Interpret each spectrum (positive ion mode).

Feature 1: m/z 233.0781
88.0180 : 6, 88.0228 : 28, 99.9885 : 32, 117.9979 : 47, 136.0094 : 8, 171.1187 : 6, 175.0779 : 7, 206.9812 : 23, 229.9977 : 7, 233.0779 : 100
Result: Composition C11H14NaO4+; not identified further. This ion alone may not settle the call. Much of the strong signal is not assigned to this ion. RT = 220 s

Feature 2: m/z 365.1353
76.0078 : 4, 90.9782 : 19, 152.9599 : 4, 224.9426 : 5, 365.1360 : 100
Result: Tentative composition C20H22NaO5+. This ion alone may not settle the call. RT = 221 s

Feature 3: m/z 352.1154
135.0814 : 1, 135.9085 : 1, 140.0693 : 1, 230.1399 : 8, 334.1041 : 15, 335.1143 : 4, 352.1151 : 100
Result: Composition C18H19NNaO5+; not identified further. This ion alone may not settle the call. RT = 223 s

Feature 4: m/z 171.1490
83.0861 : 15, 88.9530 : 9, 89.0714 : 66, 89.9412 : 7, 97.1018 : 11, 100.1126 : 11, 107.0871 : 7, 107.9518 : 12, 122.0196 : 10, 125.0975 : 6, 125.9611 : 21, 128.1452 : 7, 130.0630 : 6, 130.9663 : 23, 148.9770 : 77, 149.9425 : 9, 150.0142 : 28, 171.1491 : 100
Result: Tentative composition C9H19N2O+. RT = 224 s

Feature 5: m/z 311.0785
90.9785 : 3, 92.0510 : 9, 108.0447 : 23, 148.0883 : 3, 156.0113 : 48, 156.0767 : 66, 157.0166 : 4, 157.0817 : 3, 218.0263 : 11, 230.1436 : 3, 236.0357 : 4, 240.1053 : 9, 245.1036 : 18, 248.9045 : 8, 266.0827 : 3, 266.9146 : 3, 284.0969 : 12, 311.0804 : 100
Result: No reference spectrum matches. No confident formula. Fragments with one fitting formula: 156.0767 C6H10N3O2+, 108.0447 C6H6NO+. RT = 224 s

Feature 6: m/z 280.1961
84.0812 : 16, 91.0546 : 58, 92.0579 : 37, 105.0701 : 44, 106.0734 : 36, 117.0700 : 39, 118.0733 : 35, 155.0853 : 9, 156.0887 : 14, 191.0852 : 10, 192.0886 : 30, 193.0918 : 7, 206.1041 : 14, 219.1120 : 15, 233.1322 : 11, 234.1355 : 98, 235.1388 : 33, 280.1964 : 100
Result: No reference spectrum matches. No confident formula. RT = 225 s

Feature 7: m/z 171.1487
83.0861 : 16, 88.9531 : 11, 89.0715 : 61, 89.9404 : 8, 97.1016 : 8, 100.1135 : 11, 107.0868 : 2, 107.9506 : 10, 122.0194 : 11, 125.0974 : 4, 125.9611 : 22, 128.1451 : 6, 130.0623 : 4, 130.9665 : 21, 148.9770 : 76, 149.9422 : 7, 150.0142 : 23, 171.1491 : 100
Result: Tentative composition C9H19N2O+. RT = 232 s

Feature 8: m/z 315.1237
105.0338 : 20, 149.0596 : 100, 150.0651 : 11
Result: [M+H]+ of C18H18O5; probably Diethylene glycol dibenzoate, O=C(OCCOCCOC(=O)c1ccccc1)c1ccccc1 or a near isomer. (p = 0.89). RT = 233 s.
Peak formulas, by exact mass: m/z 149.0596 C9H9O2+; m/z 105.0338 C7H5O+
Possible structures for C18H18O5 [M+H]+ (probability): Diethylene glycol dibenzoate, O=C(OCCOCCOC(=O)c1ccccc1)c1ccccc1 (42%); something else (58%)

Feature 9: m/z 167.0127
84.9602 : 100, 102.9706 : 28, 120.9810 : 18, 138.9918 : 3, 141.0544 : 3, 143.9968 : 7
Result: Likely inorganic or metal-containing ion. (p = 0.80). RT = 234 s

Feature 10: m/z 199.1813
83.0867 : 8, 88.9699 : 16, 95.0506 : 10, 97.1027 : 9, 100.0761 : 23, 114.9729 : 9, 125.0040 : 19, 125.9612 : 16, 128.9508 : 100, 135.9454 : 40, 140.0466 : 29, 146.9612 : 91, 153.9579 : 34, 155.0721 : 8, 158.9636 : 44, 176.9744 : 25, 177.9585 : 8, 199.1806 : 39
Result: Tentative composition C11H23N2O+. The call may need more than this one scan. Much of the strong signal is not assigned to this ion. RT = 235 s

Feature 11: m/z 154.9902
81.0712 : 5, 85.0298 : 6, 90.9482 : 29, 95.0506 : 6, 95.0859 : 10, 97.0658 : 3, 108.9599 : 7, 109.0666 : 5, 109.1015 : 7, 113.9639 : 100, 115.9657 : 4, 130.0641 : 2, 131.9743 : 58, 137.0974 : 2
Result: Reads as iron adduct ion (FeC4H7N2O+). (p = 0.92). RT = 235 s

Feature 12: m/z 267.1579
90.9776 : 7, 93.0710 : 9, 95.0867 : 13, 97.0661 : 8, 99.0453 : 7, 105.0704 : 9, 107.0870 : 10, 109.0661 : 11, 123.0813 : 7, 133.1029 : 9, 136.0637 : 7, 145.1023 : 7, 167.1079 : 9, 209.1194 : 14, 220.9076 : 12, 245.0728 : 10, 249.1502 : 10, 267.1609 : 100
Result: Composition C15H23O4+; not identified further. This scan alone may not settle the call. RT = 236 s

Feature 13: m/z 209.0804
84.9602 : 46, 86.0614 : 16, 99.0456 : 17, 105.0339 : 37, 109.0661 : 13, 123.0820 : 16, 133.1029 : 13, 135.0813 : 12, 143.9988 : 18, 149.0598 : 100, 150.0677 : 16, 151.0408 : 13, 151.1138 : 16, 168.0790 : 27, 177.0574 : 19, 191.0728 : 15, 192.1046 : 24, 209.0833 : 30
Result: Likely formula C11H12O4 ([M+H]+, ion C11H13O4+). RT = 236 s

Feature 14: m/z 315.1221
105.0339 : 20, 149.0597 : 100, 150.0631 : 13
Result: [M+H]+ of C18H18O5; probably Diethylene glycol dibenzoate, O=C(OCCOCCOC(=O)c1ccccc1)c1ccccc1 or a near isomer. (p = 0.89). RT = 238 s.
Peak formulas, by exact mass: m/z 149.0597 C9H9O2+; m/z 105.0339 C7H5O+
Possible structures for C18H18O5 [M+H]+ (probability): Diethylene glycol dibenzoate, O=C(OCCOCCOC(=O)c1ccccc1)c1ccccc1 (42%); something else (58%)

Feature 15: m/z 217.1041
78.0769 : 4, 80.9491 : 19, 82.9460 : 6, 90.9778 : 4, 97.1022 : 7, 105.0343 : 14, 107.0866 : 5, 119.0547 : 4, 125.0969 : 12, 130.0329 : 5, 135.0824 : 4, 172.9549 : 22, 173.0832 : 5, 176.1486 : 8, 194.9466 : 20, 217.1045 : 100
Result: Likely inorganic or metal-containing ion. This scan alone may not settle the call. (p = 0.78). RT = 238 s

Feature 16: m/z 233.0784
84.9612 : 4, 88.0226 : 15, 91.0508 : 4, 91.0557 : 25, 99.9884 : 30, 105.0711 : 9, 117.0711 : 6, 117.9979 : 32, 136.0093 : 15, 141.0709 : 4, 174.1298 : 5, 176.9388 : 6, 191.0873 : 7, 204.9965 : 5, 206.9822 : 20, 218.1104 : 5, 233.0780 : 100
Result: Composition C11H14NaO4+; not identified further. This ion alone may not settle the call. RT = 240 s

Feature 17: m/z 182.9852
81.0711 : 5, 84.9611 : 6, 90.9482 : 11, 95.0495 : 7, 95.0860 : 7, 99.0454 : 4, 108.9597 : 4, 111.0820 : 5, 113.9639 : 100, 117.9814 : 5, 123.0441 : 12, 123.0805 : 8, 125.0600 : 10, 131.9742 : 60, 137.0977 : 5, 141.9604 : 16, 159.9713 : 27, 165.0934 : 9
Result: Reads as iron adduct ion (FeC5H7N2O2+). This scan alone may not settle the call. (p = 0.92). RT = 240 s

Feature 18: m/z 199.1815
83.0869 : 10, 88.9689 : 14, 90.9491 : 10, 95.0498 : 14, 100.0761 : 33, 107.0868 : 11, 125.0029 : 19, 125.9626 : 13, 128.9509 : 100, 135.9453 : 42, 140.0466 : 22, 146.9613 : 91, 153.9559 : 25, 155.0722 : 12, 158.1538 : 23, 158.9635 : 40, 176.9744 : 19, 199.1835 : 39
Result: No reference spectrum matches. No confident formula. Fragments with one fitting formula: 100.0761 C5H10NO+. RT = 241 s

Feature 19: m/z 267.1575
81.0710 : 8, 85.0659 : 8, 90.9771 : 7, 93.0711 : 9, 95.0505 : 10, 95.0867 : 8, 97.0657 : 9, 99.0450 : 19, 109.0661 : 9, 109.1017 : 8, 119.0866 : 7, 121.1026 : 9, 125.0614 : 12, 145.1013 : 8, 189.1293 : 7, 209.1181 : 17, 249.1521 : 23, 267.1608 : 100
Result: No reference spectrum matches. No confident formula. Fragments with one fitting formula: 145.1013 C11H13+, 109.1017 C8H13+. RT = 241 s

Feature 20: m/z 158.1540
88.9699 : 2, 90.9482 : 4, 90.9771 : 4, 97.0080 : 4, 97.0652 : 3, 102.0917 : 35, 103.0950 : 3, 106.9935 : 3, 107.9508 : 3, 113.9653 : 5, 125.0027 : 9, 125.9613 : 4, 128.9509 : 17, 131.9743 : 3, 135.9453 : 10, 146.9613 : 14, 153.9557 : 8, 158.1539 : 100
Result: Tentative composition C9H20NO+. RT = 241 s

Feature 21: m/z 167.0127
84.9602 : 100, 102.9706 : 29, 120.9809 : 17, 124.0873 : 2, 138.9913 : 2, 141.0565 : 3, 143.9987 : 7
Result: Likely inorganic or metal-containing ion. (p = 0.80). RT = 241 s

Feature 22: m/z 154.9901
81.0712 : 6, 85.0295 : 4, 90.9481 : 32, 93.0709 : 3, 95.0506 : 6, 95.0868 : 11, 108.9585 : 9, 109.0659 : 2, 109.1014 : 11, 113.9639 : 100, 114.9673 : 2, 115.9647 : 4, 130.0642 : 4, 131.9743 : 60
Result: Reads as iron adduct ion (FeC4H7N2O+). (p = 0.92). RT = 241 s

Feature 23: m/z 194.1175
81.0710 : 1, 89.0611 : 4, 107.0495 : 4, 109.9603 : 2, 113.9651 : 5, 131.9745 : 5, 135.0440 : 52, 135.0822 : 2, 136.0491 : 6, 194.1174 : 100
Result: Composition C11H16NO2+; not identified further. This scan alone may not settle the call. (p = 0.98). RT = 242 s.
Peak formulas, by exact mass: m/z 194.1174 C11H16NO2+ (precursor); m/z 135.0440 C8H7O2+ (C3H9N lost); m/z 107.0495 C7H7O+ (C4H9NO lost)

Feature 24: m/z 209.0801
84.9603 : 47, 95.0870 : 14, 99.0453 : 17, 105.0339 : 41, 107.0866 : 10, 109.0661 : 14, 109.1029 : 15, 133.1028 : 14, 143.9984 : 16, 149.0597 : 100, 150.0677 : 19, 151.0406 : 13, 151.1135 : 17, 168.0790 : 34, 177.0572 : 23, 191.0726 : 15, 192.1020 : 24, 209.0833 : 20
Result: Likely formula C11H12O4 ([M+H]+, ion C11H13O4+). RT = 242 s

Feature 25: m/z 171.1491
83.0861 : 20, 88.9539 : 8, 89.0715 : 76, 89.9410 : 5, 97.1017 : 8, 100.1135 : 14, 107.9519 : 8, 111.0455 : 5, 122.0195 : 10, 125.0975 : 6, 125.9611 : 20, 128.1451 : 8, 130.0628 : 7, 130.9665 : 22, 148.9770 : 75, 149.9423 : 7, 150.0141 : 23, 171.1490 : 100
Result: Tentative composition C9H19N2O+. RT = 243 s

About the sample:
Mass spectrometer: Orbitrap (Q-Exactive)
Study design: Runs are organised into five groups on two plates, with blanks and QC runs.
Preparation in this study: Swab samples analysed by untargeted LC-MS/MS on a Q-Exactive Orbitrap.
Run type: pooled QC
